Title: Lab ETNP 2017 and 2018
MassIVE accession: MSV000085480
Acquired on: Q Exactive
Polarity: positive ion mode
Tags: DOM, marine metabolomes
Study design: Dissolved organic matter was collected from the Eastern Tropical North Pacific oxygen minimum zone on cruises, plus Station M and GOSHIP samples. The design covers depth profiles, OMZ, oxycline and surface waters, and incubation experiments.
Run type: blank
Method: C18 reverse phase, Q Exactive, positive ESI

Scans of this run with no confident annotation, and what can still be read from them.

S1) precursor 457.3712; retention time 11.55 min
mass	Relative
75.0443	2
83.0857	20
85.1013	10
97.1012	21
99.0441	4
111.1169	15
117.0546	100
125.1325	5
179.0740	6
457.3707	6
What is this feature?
Candidate ion formulas, none certain: C27H53O3S+ (score 0.60, explains 97%). The first would be C27H52O3S as [M+H]+. If C27H53O3S+: fragment formulas: 179.0740 C7H15O3S+, 125.1325 C9H17+, 117.0546 C5H9O3+, 111.1169 C8H15+, 99.0441 C5H7O2+, 97.1012 C7H13+, 85.1013 C6H13+, 83.0857 C6H11+.

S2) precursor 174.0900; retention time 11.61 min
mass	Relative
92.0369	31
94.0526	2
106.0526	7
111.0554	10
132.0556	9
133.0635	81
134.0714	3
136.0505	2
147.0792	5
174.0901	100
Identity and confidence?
By mass alone: 132.0556 C7H6N3+.

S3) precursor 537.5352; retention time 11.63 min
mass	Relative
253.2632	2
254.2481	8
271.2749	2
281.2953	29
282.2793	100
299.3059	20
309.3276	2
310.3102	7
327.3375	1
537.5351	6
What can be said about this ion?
[M+H]+ of C34H68N2O2; a weak lead is N-[2-(hexadecanoylamino)ethyl]hexadecanamide, CCCCCCCCCCCCCCCC(=O)NCCNC(=O)CCCCCCCCCCCCCCC or something close to it. Likely class: Fatty Acyls.
Annotated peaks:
  254.2481 C16H32NO+
  281.2953 C18H37N2+
  282.2793 C18H36NO+
  299.3059 C18H39N2O+
  310.3102 C20H40NO+
  537.5351 precursor
Chance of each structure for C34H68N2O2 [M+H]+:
  N-[2-(hexadecanoylamino)ethyl]hexadecanamide, CCCCCCCCCCCCCCCC(=O)NCCNC(=O)CCCCCCCCCCCCCCC (57%)
  CCCCCCCCCCCCCCCCCC(=O)NCCNC(=O)CCCCCCCCCCCCC (in silico) (4%)
  other (39%)

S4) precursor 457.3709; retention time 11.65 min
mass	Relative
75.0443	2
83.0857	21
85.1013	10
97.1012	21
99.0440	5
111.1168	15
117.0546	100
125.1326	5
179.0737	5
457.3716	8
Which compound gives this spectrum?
Candidate ion formulas, none certain: C27H53O3S+ (score 0.61, explains 100%). The first would be C27H52O3S as [M+H]+. If C27H53O3S+: peaks explained: 179.0737 C7H15O3S+, 125.1326 C9H17+, 117.0546 C5H9O3+, 111.1168 C8H15+, 99.0440 C5H7O2+, 97.1012 C7H13+, 85.1013 C6H13+, 83.0857 C6H11+.

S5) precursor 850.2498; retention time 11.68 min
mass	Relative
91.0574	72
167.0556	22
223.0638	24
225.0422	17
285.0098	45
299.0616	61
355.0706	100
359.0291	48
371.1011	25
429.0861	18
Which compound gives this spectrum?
Likely siloxane background ion.

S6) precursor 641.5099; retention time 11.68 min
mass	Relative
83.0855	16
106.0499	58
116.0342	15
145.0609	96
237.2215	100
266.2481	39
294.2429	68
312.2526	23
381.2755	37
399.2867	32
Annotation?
Ion C36H69N2O7+, likely [M+H]+ of C36H68N2O7; structure open. Likely class: Carboxylic acids and derivatives.
Annotated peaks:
  83.0855 C6H11+
  106.0499 C3H8NO3+
  116.0342 C4H6NO3+
  145.0609 C5H9N2O3+
  237.2215 C16H29O+
  266.2481 C17H32NO+
  294.2429 C18H32NO2+
  312.2526 C18H34NO3+
  381.2755 C21H37N2O4+
  399.2867 C21H39N2O5+
Chance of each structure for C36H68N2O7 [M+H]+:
  CC(C)CCCCCCCCCCCC(=O)OC(CCCCCCCCCCC(C)C)CC(=O)NCC(=O)NC(CO)C(=O)O (10%)
  Topostin D (D640), CCCCCCCCCCCCCC(CC(=O)NCC(=O)NC(CO)C(=O)O)OC(=O)CCCCCCCCCCCC(C)C (8%)
  other (82%)

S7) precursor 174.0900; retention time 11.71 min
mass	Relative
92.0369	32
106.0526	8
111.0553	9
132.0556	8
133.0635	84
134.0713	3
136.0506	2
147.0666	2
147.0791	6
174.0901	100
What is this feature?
By mass alone: 132.0556 C7H6N3+.

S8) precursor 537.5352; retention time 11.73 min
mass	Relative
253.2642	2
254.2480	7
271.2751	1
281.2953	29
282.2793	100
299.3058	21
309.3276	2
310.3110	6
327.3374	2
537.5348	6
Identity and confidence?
[M+H]+ of C34H68N2O2; a weak lead is N-[2-(hexadecanoylamino)ethyl]hexadecanamide, CCCCCCCCCCCCCCCC(=O)NCCNC(=O)CCCCCCCCCCCCCCC or something close to it. Likely class: Fatty Acyls.
Annotated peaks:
  254.2480 C16H32NO+
  281.2953 C18H37N2+
  282.2793 C18H36NO+
  299.3058 C18H39N2O+
  310.3110 C20H40NO+
  537.5348 precursor
Chance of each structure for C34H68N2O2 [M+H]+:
  N-[2-(hexadecanoylamino)ethyl]hexadecanamide, CCCCCCCCCCCCCCCC(=O)NCCNC(=O)CCCCCCCCCCCCCCC (57%)
  CCCCCCCCCCCCCCCCCC(=O)NCCNC(=O)CCCCCCCCCCCCC (in silico) (4%)
  other (39%)

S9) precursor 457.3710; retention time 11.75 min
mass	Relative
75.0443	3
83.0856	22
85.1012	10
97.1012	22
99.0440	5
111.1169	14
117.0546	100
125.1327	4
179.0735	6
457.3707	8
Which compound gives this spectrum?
Candidate ion formulas, none certain: C27H53O3S+ (score 0.62, explains 100%). The first would be C27H52O3S as [M+H]+. If C27H53O3S+: fragments: 179.0735 C7H15O3S+, 125.1327 C9H17+, 117.0546 C5H9O3+, 111.1169 C8H15+, 99.0440 C5H7O2+, 97.1012 C7H13+, 85.1012 C6H13+, 83.0856 C6H11+.

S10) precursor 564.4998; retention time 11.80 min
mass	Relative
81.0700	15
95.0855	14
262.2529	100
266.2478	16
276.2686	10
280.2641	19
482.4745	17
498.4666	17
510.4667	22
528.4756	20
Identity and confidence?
A weak lead: Cer 35:3;O3, C35H65NO4, [M+H]+.
Annotated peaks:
  81.0700 C6H9+
  95.0855 C7H11+
  262.2529 C18H32N+
  266.2478 C17H32NO+
  276.2686 C19H34N+
  280.2641 C18H34NO+
  498.4666 C34H60NO+ (CH6O3 lost)
  510.4667 C35H60NO+ (3 H2O lost)

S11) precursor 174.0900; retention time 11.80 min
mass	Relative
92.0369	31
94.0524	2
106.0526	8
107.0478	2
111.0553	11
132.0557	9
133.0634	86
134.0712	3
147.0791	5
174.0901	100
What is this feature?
By mass alone: 132.0557 C7H6N3+.

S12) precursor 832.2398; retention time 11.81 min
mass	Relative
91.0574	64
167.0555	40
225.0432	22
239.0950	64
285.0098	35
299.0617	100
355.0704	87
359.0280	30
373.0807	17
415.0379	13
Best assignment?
Likely siloxane background ion.

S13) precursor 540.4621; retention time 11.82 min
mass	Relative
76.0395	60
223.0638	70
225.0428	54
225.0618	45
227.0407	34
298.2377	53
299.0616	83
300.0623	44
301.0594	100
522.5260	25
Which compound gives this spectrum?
Composition C32H62NO5+; not identified further.

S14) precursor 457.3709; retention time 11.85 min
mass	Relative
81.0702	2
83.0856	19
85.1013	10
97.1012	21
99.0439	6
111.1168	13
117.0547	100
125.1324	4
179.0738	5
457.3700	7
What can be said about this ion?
Candidate ion formulas, none certain: C27H53O3S+ (score 0.61, explains 95%). The first would be C27H52O3S as [M+H]+. If C27H53O3S+: assigned ions: 179.0738 C7H15O3S+, 125.1324 C9H17+, 117.0547 C5H9O3+, 111.1168 C8H15+, 99.0439 C5H7O2+, 97.1012 C7H13+, 85.1013 C6H13+, 83.0856 C6H11+.

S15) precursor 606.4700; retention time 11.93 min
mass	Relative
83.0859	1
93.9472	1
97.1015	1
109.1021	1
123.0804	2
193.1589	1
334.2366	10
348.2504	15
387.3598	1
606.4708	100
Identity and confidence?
Ion formula probably C34H65NNaO6+. This ion alone may not settle the call.
Annotated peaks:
  83.0859 C6H11+
  97.1015 C7H13+
  109.1021 C8H13+
  123.0804 C8H11O+
  193.1589 C13H21O+
  334.2366 C18H33NNaO3+
  348.2504 C19H35NNaO3+
  387.3598 C25H48NaO+
  606.4708 precursor

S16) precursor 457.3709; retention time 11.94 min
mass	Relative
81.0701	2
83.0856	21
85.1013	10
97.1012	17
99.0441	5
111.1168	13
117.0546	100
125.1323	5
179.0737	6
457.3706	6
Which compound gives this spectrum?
Candidate ion formulas, none certain: C27H53O3S+ (score 0.61, explains 97%). The first would be C27H52O3S as [M+H]+. If C27H53O3S+: fragment formulas: 179.0737 C7H15O3S+, 125.1323 C9H17+, 117.0546 C5H9O3+, 111.1168 C8H15+, 99.0441 C5H7O2+, 97.1012 C7H13+, 85.1013 C6H13+, 83.0856 C6H11+.

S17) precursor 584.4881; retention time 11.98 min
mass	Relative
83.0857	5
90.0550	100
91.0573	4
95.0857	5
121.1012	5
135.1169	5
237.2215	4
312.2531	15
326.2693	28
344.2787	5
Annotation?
Ion formula probably C34H66NO6+.
Annotated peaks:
  83.0857 C6H11+
  90.0550 C3H8NO2+
  95.0857 C7H11+
  121.1012 C9H13+
  135.1169 C10H15+
  312.2531 C18H34NO3+
  326.2693 C19H36NO3+
  344.2787 C19H38NO4+

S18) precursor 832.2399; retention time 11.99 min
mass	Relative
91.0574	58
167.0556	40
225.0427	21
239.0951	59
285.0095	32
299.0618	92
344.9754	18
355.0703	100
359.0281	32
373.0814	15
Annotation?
Likely siloxane background ion.

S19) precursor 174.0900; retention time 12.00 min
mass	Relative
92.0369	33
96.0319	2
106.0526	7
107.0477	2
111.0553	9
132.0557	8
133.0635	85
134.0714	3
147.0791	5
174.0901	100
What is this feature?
By mass alone: 132.0557 C7H6N3+.

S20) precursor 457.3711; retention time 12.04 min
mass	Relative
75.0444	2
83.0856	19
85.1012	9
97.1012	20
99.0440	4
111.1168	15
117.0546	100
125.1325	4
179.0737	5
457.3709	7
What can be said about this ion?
Candidate ion formulas, none certain: C27H53O3S+ (score 0.61, explains 100%). The first would be C27H52O3S as [M+H]+. If C27H53O3S+: fragment formulas: 179.0737 C7H15O3S+, 125.1325 C9H17+, 117.0546 C5H9O3+, 111.1168 C8H15+, 99.0440 C5H7O2+, 97.1012 C7H13+, 85.1012 C6H13+, 83.0856 C6H11+.

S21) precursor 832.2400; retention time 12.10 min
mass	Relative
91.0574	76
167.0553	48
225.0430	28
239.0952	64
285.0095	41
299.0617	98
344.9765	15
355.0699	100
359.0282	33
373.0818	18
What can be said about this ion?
Likely siloxane background ion.

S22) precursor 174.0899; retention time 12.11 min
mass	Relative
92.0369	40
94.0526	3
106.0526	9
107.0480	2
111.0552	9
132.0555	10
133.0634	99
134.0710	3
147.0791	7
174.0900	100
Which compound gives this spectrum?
By mass alone: 132.0555 C7H6N3+.

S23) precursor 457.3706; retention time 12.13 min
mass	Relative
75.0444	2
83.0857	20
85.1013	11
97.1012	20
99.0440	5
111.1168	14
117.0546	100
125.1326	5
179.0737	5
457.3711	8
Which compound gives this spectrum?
Candidate ion formulas, none certain: C27H53O3S+ (score 0.46, explains 100%). By mass alone: 117.0546 C5H9O3+, 111.1168 C8H15+, 97.1012 C7H13+, 85.1013 C6H13+, 83.0857 C6H11+.

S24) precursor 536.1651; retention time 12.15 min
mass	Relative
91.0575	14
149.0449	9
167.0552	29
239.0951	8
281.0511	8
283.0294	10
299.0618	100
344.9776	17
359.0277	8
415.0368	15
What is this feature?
Likely siloxane background ion.

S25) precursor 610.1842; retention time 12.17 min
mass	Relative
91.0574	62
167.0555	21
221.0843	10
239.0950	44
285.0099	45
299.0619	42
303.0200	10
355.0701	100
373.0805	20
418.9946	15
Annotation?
Likely siloxane background ion.

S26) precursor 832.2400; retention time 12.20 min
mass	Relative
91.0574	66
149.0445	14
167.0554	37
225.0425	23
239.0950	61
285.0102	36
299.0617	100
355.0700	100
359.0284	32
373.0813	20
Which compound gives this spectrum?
Likely siloxane background ion.

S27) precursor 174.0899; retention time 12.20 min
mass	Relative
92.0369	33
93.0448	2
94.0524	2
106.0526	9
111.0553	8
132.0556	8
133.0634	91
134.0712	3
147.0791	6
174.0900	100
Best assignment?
By mass alone: 132.0556 C7H6N3+.

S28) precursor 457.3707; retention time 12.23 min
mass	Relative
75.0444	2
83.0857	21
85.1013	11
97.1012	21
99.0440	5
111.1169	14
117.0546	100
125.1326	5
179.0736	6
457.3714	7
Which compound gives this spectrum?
Candidate ion formulas, none certain: C27H53O3S+ (score 0.57, explains 100%). The first would be C27H52O3S as [M+H]+. If C27H53O3S+: assigned ions: 179.0736 C7H15O3S+, 125.1326 C9H17+, 117.0546 C5H9O3+, 111.1169 C8H15+, 99.0440 C5H7O2+, 97.1012 C7H13+, 85.1013 C6H13+, 83.0857 C6H11+.

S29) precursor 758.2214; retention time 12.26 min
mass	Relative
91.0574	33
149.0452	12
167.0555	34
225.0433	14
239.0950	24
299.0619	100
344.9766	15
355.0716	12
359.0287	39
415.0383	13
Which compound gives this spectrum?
Likely siloxane background ion.

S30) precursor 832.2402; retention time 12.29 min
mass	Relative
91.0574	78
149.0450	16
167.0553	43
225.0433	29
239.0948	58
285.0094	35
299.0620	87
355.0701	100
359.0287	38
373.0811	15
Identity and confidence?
Likely siloxane background ion.
